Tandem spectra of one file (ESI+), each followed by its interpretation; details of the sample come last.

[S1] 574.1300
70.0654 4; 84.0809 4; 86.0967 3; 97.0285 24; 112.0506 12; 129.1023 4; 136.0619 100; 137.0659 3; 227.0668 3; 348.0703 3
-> Ion C19H25N7O12P+, likely [M+H]+ of C19H24N7O12P; structure open. Estimated probability 0.98. tR 25 s.
Peaks: m/z 70.0654 C4H8N+ | m/z 97.0285 C5H5O2+ | m/z 112.0506 C4H6N3O+ | m/z 129.1023 C6H13N2O+ | m/z 136.0619 C5H6N5+
Ranked candidates for C19H24N7O12P [M+H]+: Nc1ncnc2c1ncn2C1OC(CO)C(OP(=O)(O)OCC2OC(n3ccc(=O)[nH]c3=O)C(O)C2O)C1O (25%) | Uridylyladenosine, Nc1ncnc2c1ncn2C1OC(COP(=O)(O)OC2C(CO)OC(n3ccc(=O)[nH]c3=O)C2O)C(O)C1O (17%) | none of these (58%)

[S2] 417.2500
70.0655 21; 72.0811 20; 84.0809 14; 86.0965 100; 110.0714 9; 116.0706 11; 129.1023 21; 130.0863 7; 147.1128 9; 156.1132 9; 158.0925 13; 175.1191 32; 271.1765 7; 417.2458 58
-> Small ions: 158.0925 C6H12N3O2+, 156.1132 C7H14N3O+, 147.1128 C6H15N2O2+, 130.0863 C6H12NO2+, 129.1023 C6H13N2O+, 116.0706 C5H10NO2+, 110.0714 C5H8N3+, 86.0965 C5H12N+, 84.0809 C5H10N+, 72.0811 C4H10N+, 70.0655 C4H8N+. Candidate ion formulas, none certain: C22H33N4O4+ (score 0.15, explains 100%). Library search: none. tR 35 s.

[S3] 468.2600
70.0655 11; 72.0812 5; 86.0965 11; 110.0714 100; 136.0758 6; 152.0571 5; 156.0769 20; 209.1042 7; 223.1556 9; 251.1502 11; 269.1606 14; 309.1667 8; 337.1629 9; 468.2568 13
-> Small ions: 156.0769 C6H10N3O2+, 136.0758 C8H10NO+, 110.0714 C5H8N3+, 86.0965 C5H12N+, 70.0655 C4H8N+. Candidate ion formulas, none certain: C25H34N5O4+ (score 0.48, explains 90%). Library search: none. tR 33 s.

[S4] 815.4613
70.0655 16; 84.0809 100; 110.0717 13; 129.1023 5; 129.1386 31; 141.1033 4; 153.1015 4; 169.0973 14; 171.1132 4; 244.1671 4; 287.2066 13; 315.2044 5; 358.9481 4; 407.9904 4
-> Small ions: 169.0973 C8H13N2O2+, 129.1386 C7H17N2+, 129.1023 C6H13N2O+, 84.0809 C5H10N+, 70.0655 C4H8N+. No formula scored well. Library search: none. tR 33 s.

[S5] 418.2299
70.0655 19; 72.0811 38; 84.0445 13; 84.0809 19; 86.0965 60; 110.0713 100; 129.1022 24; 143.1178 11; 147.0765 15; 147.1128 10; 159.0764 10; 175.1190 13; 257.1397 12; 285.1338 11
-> Tentative composition C17H32N5O7+. A better scan would help confirm this. Estimated probability 0.71. tR 26 s.
Peaks: m/z 70.0655 C4H8N+ | m/z 72.0811 C4H10N+ | m/z 84.0445 C4H6NO+ | m/z 84.0809 C5H10N+ | m/z 86.0965 C5H12N+ | m/z 110.0713 C5H8N3+ | m/z 129.1022 C6H13N2O+ | m/z 143.1178 C7H15N2O+ | m/z 147.0765 C5H11N2O3+ | m/z 147.1128 C6H15N2O2+ | m/z 159.0764 C6H11N2O3+ | m/z 175.1190 C6H15N4O2+ | m/z 257.1397 C14H17N4O+

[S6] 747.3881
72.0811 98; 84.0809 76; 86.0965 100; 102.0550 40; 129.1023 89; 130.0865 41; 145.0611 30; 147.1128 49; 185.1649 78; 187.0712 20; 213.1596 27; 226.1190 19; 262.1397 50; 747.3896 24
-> Tentatively CC(C)CC(NC(=O)C(N)C(C)C)C(=O)NC(CO)C(=O)NCC(=O)NC(CCC(=O)O)C(=O)NC(CC(=O)O)C(=O)NC(CCCCN)C(=O)O or a related isomer (C31H54N8O13, [M+H]+). Estimated probability 0.52. tR 24 s.
Peaks: m/z 72.0811 C4H10N+ | m/z 84.0809 C5H10N+ | m/z 86.0965 C5H12N+ | m/z 102.0550 C4H8NO2+ | m/z 129.1023 C6H13N2O+ | m/z 130.0865 C6H12NO2+ | m/z 145.0611 C5H9N2O3+ | m/z 147.1128 C6H15N2O2+ | m/z 185.1649 C10H21N2O+ | m/z 187.0712 C7H11N2O4+ | m/z 213.1596 C11H21N2O2+ | m/z 226.1190 C10H16N3O3+ | m/z 262.1397 C10H20N3O5+ | m/z 747.3896 precursor
Ranked candidates for C31H54N8O13 [M+H]+: CC(C)CC(NC(=O)C(N)C(C)C)C(=O)NC(CO)C(=O)NCC(=O)NC(CCC(=O)O)C(=O)NC(CC(=O)O)C(=O)NC(CCCCN)C(=O)O (33%) | none of these (67%)

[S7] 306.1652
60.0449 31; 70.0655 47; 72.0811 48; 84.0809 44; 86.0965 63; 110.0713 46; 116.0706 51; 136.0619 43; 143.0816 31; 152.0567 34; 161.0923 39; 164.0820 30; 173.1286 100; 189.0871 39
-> Tentatively Ser-Thr-Val, CC(C)C(NC(=O)C(NC(=O)C(N)CO)C(C)O)C(=O)O or a related isomer (C12H23N3O6, [M+H]+). Estimated probability 0.50. tR 22 s.
Peaks: m/z 60.0449 C2H6NO+ | m/z 70.0655 C4H8N+ | m/z 72.0811 C4H10N+ | m/z 84.0809 C5H10N+ | m/z 86.0965 C5H12N+ | m/z 110.0713 C5H8N3+ | m/z 116.0706 C5H10NO2+ | m/z 143.0816 C6H11N2O2+ | m/z 161.0923 C6H13N2O3+ | m/z 164.0820 C8H10N3O+ | m/z 173.1286 C8H17N2O2+ | m/z 189.0871 C7H13N2O4+
Ranked candidates for C12H23N3O6 [M+H]+: Ser-Thr-Val, CC(C)C(NC(=O)C(NC(=O)C(N)CO)C(C)O)C(=O)O (36%) | none of these (64%)

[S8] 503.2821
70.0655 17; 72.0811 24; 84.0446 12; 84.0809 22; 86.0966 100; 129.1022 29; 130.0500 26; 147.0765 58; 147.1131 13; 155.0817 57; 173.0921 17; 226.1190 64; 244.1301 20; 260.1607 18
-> Tentative composition C21H39N6O8+. This ion alone may not settle the call. Estimated probability 0.59. tR 34 s.
Peaks: m/z 70.0655 C4H8N+ | m/z 72.0811 C4H10N+ | m/z 84.0446 C4H6NO+ | m/z 84.0809 C5H10N+ | m/z 86.0966 C5H12N+ | m/z 129.1022 C6H13N2O+ | m/z 130.0500 C5H8NO3+ | m/z 147.0765 C5H11N2O3+ | m/z 147.1131 C6H15N2O2+ | m/z 155.0817 C7H11N2O2+ | m/z 173.0921 C7H13N2O3+ | m/z 226.1190 C10H16N3O3+ | m/z 244.1301 C10H18N3O4+ | m/z 260.1607 C11H22N3O4+

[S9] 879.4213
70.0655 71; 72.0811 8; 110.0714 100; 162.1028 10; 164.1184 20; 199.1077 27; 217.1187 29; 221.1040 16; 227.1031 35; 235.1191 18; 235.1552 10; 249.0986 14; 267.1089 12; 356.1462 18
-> Tentative composition C38H59N10O14+. Estimated probability 0.85. tR 29 s.
Peaks: m/z 70.0655 C4H8N+ | m/z 72.0811 C4H10N+ | m/z 110.0714 C5H8N3+ | m/z 162.1028 C9H12N3+ | m/z 164.1184 C9H14N3+ | m/z 199.1077 C9H15N2O3+ | m/z 217.1187 C9H17N2O4+ | m/z 221.1040 C10H13N4O2+ | m/z 227.1031 C10H15N2O4+ | m/z 235.1191 C11H15N4O2+ | m/z 249.0986 C11H13N4O3+ | m/z 267.1089 C11H15N4O4+

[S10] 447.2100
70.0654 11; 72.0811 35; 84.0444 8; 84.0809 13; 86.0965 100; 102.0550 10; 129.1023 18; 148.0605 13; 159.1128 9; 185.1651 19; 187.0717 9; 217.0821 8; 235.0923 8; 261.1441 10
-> Tentative composition C18H31N4O9+. Estimated probability 0.58. tR 35 s.
Peaks: m/z 70.0654 C4H8N+ | m/z 72.0811 C4H10N+ | m/z 84.0444 C4H6NO+ | m/z 84.0809 C5H10N+ | m/z 86.0965 C5H12N+ | m/z 102.0550 C4H8NO2+ | m/z 129.1023 C6H13N2O+ | m/z 148.0605 C5H10NO4+ | m/z 159.1128 C7H15N2O2+ | m/z 185.1651 C10H21N2O+ | m/z 187.0717 C7H11N2O4+ | m/z 217.0821 C8H13N2O5+ | m/z 235.0923 C8H15N2O6+ | m/z 261.1441 C11H21N2O5+

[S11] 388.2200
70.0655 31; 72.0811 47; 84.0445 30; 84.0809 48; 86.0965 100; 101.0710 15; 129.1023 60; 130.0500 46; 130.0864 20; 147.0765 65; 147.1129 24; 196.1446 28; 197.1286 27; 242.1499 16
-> Tentatively Gln-Leu-Gln, CC(C)CC(NC(=O)C(N)CCC(N)=O)C(=O)NC(CCC(N)=O)C(=O)O or a related isomer (C16H29N5O6, [M+H]+). Estimated probability 0.51. tR 25 s.
Peaks: m/z 70.0655 C4H8N+ | m/z 72.0811 C4H10N+ | m/z 84.0445 C4H6NO+ | m/z 84.0809 C5H10N+ | m/z 86.0965 C5H12N+ | m/z 101.0710 C4H9N2O+ | m/z 129.1023 C6H13N2O+ | m/z 130.0500 C5H8NO3+ | m/z 130.0864 C6H12NO2+ | m/z 147.0765 C5H11N2O3+ | m/z 147.1129 C6H15N2O2+ | m/z 196.1446 C10H18N3O+ | m/z 197.1286 C10H17N2O2+ | m/z 242.1499 C11H20N3O3+
Ranked candidates for C16H29N5O6 [M+H]+: Gln-Leu-Gln, CC(C)CC(NC(=O)C(N)CCC(N)=O)C(=O)NC(CCC(N)=O)C(=O)O (15%) | none of these (85%)

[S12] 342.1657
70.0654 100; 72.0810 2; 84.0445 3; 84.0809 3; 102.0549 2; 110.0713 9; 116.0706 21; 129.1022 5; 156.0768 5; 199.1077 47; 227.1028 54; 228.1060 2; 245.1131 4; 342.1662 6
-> [M+H]+ of C15H23N3O6; probably Pro-Glu-Pro, O=C(O)CCC(NC(=O)C1CCCN1)C(=O)N1CCCC1C(=O)O or a near isomer. Estimated probability 0.73. tR 23 s.
Peaks: m/z 70.0654 C4H8N+ | m/z 110.0713 C5H8N3+ | m/z 116.0706 C5H10NO2+ | m/z 129.1022 C6H13N2O+ | m/z 156.0768 C6H10N3O2+ | m/z 199.1077 C9H15N2O3+ | m/z 227.1028 C10H15N2O4+ | m/z 245.1131 C10H17N2O5+ | m/z 342.1662 precursor
Ranked candidates for C15H23N3O6 [M+H]+: Pro-Glu-Pro, O=C(O)CCC(NC(=O)C1CCCN1)C(=O)N1CCCC1C(=O)O (73%) | none of these (27%)

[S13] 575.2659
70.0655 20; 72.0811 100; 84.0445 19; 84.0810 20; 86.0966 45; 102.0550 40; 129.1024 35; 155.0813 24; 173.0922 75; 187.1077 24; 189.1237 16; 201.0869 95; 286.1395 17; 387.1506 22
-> Ion C23H39N6O11+, likely [M+H]+ of C23H38N6O11; structure open. Estimated probability 0.89. tR 33 s.
Peaks: m/z 70.0655 C4H8N+ | m/z 72.0811 C4H10N+ | m/z 84.0445 C4H6NO+ | m/z 84.0810 C5H10N+ | m/z 86.0966 C5H12N+ | m/z 102.0550 C4H8NO2+ | m/z 129.1024 C6H13N2O+ | m/z 155.0813 C7H11N2O2+ | m/z 173.0922 C7H13N2O3+ | m/z 187.1077 C8H15N2O3+ | m/z 189.1237 C8H17N2O3+ | m/z 201.0869 C8H13N2O4+ | m/z 286.1395 C12H20N3O5+ | m/z 387.1506 C15H23N4O8+

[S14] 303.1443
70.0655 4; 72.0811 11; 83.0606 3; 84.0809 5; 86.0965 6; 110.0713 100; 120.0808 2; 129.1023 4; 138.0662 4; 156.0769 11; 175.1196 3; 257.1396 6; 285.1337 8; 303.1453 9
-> Tentatively Histidinyl-Phenylalanine, NC(Cc1cnc[nH]1)C(=O)NC(Cc1ccccc1)C(=O)O or a related isomer (C15H18N4O3, [M+H]+). Class: Carboxylic acids and derivatives. Estimated probability 0.52. tR 24 s.
Peaks: m/z 70.0655 C4H8N+ | m/z 72.0811 C4H10N+ | m/z 84.0809 C5H10N+ | m/z 86.0965 C5H12N+ | m/z 110.0713 C5H8N3+ | m/z 156.0769 C6H10N3O2+ | m/z 257.1396 C14H17N4O+ | m/z 285.1337 C15H17N4O2+ | m/z 303.1453 precursor
Ranked candidates for C15H18N4O3 [M+H]+: Histidinyl-Phenylalanine, NC(Cc1cnc[nH]1)C(=O)NC(Cc1ccccc1)C(=O)O (34%) | Phe-his, NC(Cc1ccccc1)C(=O)NC(Cc1cnc[nH]1)C(=O)O (5%) | none of these (61%)

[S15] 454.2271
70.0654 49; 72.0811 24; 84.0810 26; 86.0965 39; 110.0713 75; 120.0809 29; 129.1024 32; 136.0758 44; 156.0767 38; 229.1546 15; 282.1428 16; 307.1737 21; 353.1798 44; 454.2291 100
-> Tentative composition C18H33N5NaO7+. Estimated probability 0.63. tR 34 s.
Peaks: m/z 70.0654 C4H8N+ | m/z 72.0811 C4H10N+ | m/z 84.0810 C5H10N+ | m/z 86.0965 C5H12N+ | m/z 110.0713 C5H8N3+ | m/z 120.0809 C8H10N+ | m/z 129.1024 C6H13N2O+ | m/z 136.0758 C8H10NO+ | m/z 156.0767 C6H10N3O2+ | m/z 229.1546 C11H21N2O3+ | m/z 282.1428 C11H21N3NaO4+ | m/z 307.1737 C13H24N4NaO3+ | m/z 353.1798 C14H26N4NaO5+ | m/z 454.2291 precursor
Ranked candidates for C18H33N5O7 [M+Na]+: CC(C)CC(NC(=O)C(N)CCC(N)=O)C(=O)NC(C)C(=O)NC(C(=O)O)C(C)O (in silico) (9%) | CCC(C)C(NC(=O)C(N)CCC(N)=O)C(=O)NC(C)C(=O)NC(C(=O)O)C(C)O (in silico) (4%) | none of these (87%)

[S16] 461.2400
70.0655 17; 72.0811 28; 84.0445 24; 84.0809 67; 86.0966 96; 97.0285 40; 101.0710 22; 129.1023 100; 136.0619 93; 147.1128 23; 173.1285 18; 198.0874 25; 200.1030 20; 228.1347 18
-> Small ions: 173.1285 C8H17N2O2+, 147.1128 C6H15N2O2+, 136.0619 C5H6N5+, 129.1023 C6H13N2O+, 101.0710 C4H9N2O+, 97.0285 C5H5O2+, 86.0966 C5H12N+, 84.0809 C5H10N+, 84.0445 C4H6NO+, 72.0811 C4H10N+, 70.0655 C4H8N+. No formula scored well. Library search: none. tR 27 s.

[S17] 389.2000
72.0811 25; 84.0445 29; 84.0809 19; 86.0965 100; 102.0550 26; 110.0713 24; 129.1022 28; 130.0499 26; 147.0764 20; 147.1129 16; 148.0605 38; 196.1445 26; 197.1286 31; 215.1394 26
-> Small ions: 147.1129 C6H15N2O2+, 147.0764 C5H11N2O3+, 130.0499 C5H8NO3+, 129.1022 C6H13N2O+, 110.0713 C5H8N3+, 102.0550 C4H8NO2+, 86.0965 C5H12N+, 84.0809 C5H10N+, 84.0445 C4H6NO+, 72.0811 C4H10N+. Candidate ion formulas, none certain: C14H30N4NaO7+ (score 0.19, explains 100%). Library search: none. tR 28 s.

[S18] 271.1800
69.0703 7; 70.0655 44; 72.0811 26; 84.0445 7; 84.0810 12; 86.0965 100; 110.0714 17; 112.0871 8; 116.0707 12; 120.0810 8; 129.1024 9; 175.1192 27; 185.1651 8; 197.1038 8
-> Small ions: 129.1024 C6H13N2O+, 120.0810 C8H10N+, 86.0965 C5H12N+, 84.0810 C5H10N+, 84.0445 C4H6NO+, 72.0811 C4H10N+, 70.0655 C4H8N+, 69.0703 C5H9+. Candidate ion formulas, none certain: C17H23N2O+ (score 0.31, explains 64%). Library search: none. tR 34 s.

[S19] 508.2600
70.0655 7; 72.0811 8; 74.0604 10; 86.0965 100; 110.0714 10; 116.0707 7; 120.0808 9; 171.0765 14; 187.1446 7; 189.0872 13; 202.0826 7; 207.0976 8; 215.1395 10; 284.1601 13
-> Ion C20H38N5O10+, likely [M+H]+ of C20H37N5O10; structure open. Estimated probability 0.86. tR 28 s.
Peaks: m/z 70.0655 C4H8N+ | m/z 72.0811 C4H10N+ | m/z 74.0604 C3H8NO+ | m/z 86.0965 C5H12N+ | m/z 110.0714 C5H8N3+ | m/z 116.0707 C5H10NO2+ | m/z 120.0808 C8H10N+ | m/z 171.0765 C7H11N2O3+ | m/z 187.1446 C9H19N2O2+ | m/z 189.0872 C7H13N2O4+ | m/z 202.0826 C7H12N3O4+ | m/z 207.0976 C7H15N2O5+ | m/z 215.1395 C10H19N2O3+ | m/z 284.1601 C13H22N3O4+

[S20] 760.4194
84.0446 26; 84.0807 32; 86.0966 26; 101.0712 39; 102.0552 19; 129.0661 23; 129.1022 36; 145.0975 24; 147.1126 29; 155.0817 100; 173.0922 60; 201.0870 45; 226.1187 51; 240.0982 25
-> Ion C32H58N9O12+, likely [M+H]+ of C32H57N9O12; structure open. Estimated probability 0.83. tR 31 s.
Peaks: m/z 84.0446 C4H6NO+ | m/z 84.0807 C5H10N+ | m/z 86.0966 C5H12N+ | m/z 101.0712 C4H9N2O+ | m/z 102.0552 C4H8NO2+ | m/z 129.0661 C5H9N2O2+ | m/z 129.1022 C6H13N2O+ | m/z 145.0975 C6H13N2O2+ | m/z 147.1126 C6H15N2O2+ | m/z 155.0817 C7H11N2O2+ | m/z 173.0922 C7H13N2O3+ | m/z 201.0870 C8H13N2O4+ | m/z 226.1187 C10H16N3O3+ | m/z 240.0982 C10H14N3O4+

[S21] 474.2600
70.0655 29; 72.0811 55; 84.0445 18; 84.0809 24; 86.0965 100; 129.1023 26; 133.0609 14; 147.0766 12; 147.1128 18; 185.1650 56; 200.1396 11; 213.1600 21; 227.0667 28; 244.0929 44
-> Ion C25H36N3O6+, likely [M+H]+ of C25H35N3O6; structure open. A better scan would help confirm this. Estimated probability 0.71. tR 26 s.
Peaks: m/z 70.0655 C4H8N+ | m/z 72.0811 C4H10N+ | m/z 84.0445 C4H6NO+ | m/z 84.0809 C5H10N+ | m/z 86.0965 C5H12N+ | m/z 129.1023 C6H13N2O+ | m/z 133.0609 C4H9N2O3+ | m/z 147.0766 C5H11N2O3+ | m/z 147.1128 C6H15N2O2+ | m/z 185.1650 C10H21N2O+ | m/z 200.1396 C9H18N3O2+ | m/z 213.1600 C11H21N2O2+ | m/z 227.0667 C9H11N2O5+ | m/z 244.0929 C9H14N3O5+
Ranked candidates for C25H35N3O6 [M+H]+: CC(C)N(CC(O)COc1ccc(CC(N)=O)cc1)CC(O)COc1ccc(CC(N)=O)cc1 (28%) | none of these (72%)

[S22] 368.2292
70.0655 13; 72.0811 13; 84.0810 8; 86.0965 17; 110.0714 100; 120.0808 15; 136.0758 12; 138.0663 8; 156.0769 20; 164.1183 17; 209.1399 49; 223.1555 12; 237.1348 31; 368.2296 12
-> Ion C17H30N5O4+, likely [M+H]+ of C17H29N5O4; structure open. Estimated probability 1.00. tR 32 s.
Peaks: m/z 70.0655 C4H8N+ | m/z 72.0811 C4H10N+ | m/z 84.0810 C5H10N+ | m/z 86.0965 C5H12N+ | m/z 110.0714 C5H8N3+ | m/z 120.0808 C8H10N+ | m/z 136.0758 C8H10NO+ | m/z 138.0663 C6H8N3O+ | m/z 156.0769 C6H10N3O2+ | m/z 164.1183 C9H14N3+ | m/z 209.1399 C10H17N4O+ | m/z 223.1555 C11H19N4O+ | m/z 237.1348 C11H17N4O2+ | m/z 368.2296 precursor
Ranked candidates for C17H29N5O4 [M+H]+: CCC(C)C(NC(=O)C(NC(=O)C(N)Cc1cnc[nH]1)C(C)C)C(=O)O (17%) | CC(C)CC(NC(=O)C(NC(=O)C(N)Cc1cnc[nH]1)C(C)C)C(=O)O (6%) | none of these (77%)

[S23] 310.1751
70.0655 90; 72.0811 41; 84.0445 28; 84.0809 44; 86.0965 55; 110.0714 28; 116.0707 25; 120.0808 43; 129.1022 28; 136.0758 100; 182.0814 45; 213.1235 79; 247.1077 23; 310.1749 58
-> [M+H]+ of C15H23N3O4; probably Pro-Pro-Pro, O=C(O)C1CCCN1C(=O)C1CCCN1C(=O)C1CCCN1 or a near isomer. Estimated probability 0.70. tR 27 s.
Peaks: m/z 70.0655 C4H8N+ | m/z 72.0811 C4H10N+ | m/z 84.0445 C4H6NO+ | m/z 84.0809 C5H10N+ | m/z 86.0965 C5H12N+ | m/z 110.0714 C5H8N3+ | m/z 116.0707 C5H10NO2+ | m/z 120.0808 C8H10N+ | m/z 129.1022 C6H13N2O+ | m/z 136.0758 C8H10NO+ | m/z 182.0814 C9H12NO3+ | m/z 213.1235 C10H17N2O3+ | m/z 247.1077 C13H15N2O3+ | m/z 310.1749 precursor
Ranked candidates for C15H23N3O4 [M+H]+: Pro-Pro-Pro, O=C(O)C1CCCN1C(=O)C1CCCN1C(=O)C1CCCN1 (70%) | none of these (30%)

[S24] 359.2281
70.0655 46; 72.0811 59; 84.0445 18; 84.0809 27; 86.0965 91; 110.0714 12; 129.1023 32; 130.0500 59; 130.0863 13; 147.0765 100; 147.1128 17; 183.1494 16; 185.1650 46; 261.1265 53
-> Tentatively Leu-Val-Gln, CC(C)CC(N)C(=O)NC(C(=O)NC(CCC(N)=O)C(=O)O)C(C)C or a related isomer (C16H30N4O5, [M+H]+). Estimated probability 0.51. tR 30 s.
Peaks: m/z 70.0655 C4H8N+ | m/z 72.0811 C4H10N+ | m/z 84.0445 C4H6NO+ | m/z 84.0809 C5H10N+ | m/z 86.0965 C5H12N+ | m/z 110.0714 C5H8N3+ | m/z 129.1023 C6H13N2O+ | m/z 130.0500 C5H8NO3+ | m/z 130.0863 C6H12NO2+ | m/z 147.0765 C5H11N2O3+ | m/z 147.1128 C6H15N2O2+ | m/z 183.1494 C10H19N2O+ | m/z 185.1650 C10H21N2O+

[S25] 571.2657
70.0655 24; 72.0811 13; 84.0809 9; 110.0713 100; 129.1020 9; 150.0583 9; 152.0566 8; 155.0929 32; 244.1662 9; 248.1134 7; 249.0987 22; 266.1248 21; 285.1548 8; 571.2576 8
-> [M+H]+ of C23H38N8O7S; probably CSCCC(NC(=O)C(NC(=O)CNC(=O)C(CCC(N)=O)NC(=O)C(N)Cc1cnc[nH]1)C(C)C)C(=O)O or a near isomer. Class: Polypeptides. Estimated probability 0.72. tR 33 s.
Peaks: m/z 70.0655 C4H8N+ | m/z 72.0811 C4H10N+ | m/z 84.0809 C5H10N+ | m/z 110.0713 C5H8N3+ | m/z 129.1020 C6H13N2O+ | m/z 150.0583 C5H12NO2S+ | m/z 152.0566 C5H6N5O+ | m/z 155.0929 C6H11N4O+ | m/z 244.1662 C11H22N3O3+ | m/z 249.0987 C11H13N4O3+
Ranked candidates for C23H38N8O7S [M+H]+: CSCCC(NC(=O)C(NC(=O)CNC(=O)C(CCC(N)=O)NC(=O)C(N)Cc1cnc[nH]1)C(C)C)C(=O)O (72%) | none of these (28%)

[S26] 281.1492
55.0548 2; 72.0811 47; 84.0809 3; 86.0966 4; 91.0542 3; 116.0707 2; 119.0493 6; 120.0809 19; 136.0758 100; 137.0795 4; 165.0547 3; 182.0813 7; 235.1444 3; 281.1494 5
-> Tentatively Val-Tyr, CC(C)C(N)C(=O)NC(Cc1ccc(O)cc1)C(=O)O or a related isomer (C14H20N2O4, [M+H]+). Estimated probability 0.69. tR 32 s.
Peaks: m/z 72.0811 C4H10N+ | m/z 119.0493 C8H7O+ | m/z 120.0809 C8H10N+ | m/z 136.0758 C8H10NO+ | m/z 182.0813 C9H12NO3+ | m/z 281.1494 precursor
Ranked candidates for C14H20N2O4 [M+H]+: Val-Tyr, CC(C)C(N)C(=O)NC(Cc1ccc(O)cc1)C(=O)O (22%) | Tyrosyl-Valine, CC(C)C(NC(=O)C(N)Cc1ccc(O)cc1)C(=O)O (5%) | none of these (73%)

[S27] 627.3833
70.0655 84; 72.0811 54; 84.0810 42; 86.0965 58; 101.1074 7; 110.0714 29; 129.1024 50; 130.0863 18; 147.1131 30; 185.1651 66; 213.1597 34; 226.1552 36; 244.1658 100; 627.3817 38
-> Ion C28H51N8O8+, likely [M+H]+ of C28H50N8O8; structure open. Estimated probability 0.80. tR 31 s.
Peaks: m/z 70.0655 C4H8N+ | m/z 72.0811 C4H10N+ | m/z 84.0810 C5H10N+ | m/z 86.0965 C5H12N+ | m/z 101.1074 C5H13N2+ | m/z 110.0714 C5H8N3+ | m/z 129.1024 C6H13N2O+ | m/z 130.0863 C6H12NO2+ | m/z 147.1131 C6H15N2O2+ | m/z 185.1651 C10H21N2O+ | m/z 213.1597 C11H21N2O2+ | m/z 226.1552 C11H20N3O2+ | m/z 244.1658 C11H22N3O3+ | m/z 627.3817 precursor

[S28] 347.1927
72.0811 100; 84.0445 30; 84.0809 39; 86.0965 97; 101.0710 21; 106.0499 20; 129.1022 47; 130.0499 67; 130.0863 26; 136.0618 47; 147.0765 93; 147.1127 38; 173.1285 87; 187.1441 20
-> Ion C14H27N4O6+, likely [M+H]+ of C14H26N4O6; structure open. Class: Polypeptides. Estimated probability 0.97. tR 22 s.
Peaks: m/z 72.0811 C4H10N+ | m/z 84.0445 C4H6NO+ | m/z 84.0809 C5H10N+ | m/z 86.0965 C5H12N+ | m/z 101.0710 C4H9N2O+ | m/z 106.0499 C3H8NO3+ | m/z 129.1022 C6H13N2O+ | m/z 130.0499 C5H8NO3+ | m/z 130.0863 C6H12NO2+ | m/z 147.0765 C5H11N2O3+ | m/z 147.1127 C6H15N2O2+ | m/z 173.1285 C8H17N2O2+ | m/z 187.1441 C9H19N2O2+
Ranked candidates for C14H26N4O6 [M+H]+: Leu-Ser-Gln, CC(C)CC(N)C(=O)NC(CO)C(=O)NC(CCC(N)=O)C(=O)O (8%) | Ser-Leu-Gln, CC(C)CC(NC(=O)C(N)CO)C(=O)NC(CCC(N)=O)C(=O)O (6%) | none of these (86%)

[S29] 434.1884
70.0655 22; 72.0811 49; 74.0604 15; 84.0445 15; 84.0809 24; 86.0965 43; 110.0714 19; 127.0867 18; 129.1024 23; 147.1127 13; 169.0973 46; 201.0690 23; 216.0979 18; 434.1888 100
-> Tentative composition C16H28N5O9+. This ion alone may not settle the call. Estimated probability 0.55. tR 24 s.
Peaks: m/z 70.0655 C4H8N+ | m/z 72.0811 C4H10N+ | m/z 74.0604 C3H8NO+ | m/z 84.0445 C4H6NO+ | m/z 84.0809 C5H10N+ | m/z 86.0965 C5H12N+ | m/z 110.0714 C5H8N3+ | m/z 127.0867 C6H11N2O+ | m/z 129.1024 C6H13N2O+ | m/z 147.1127 C6H15N2O2+ | m/z 169.0973 C8H13N2O2+ | m/z 216.0979 C8H14N3O4+ | m/z 434.1888 precursor

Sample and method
Species: Mus musculus
Acquired on: Q Exactive
Sample: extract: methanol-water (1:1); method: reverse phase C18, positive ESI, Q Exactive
Data set: ABX 3D Mouse Plates 1-16
Tags: 3DMouse
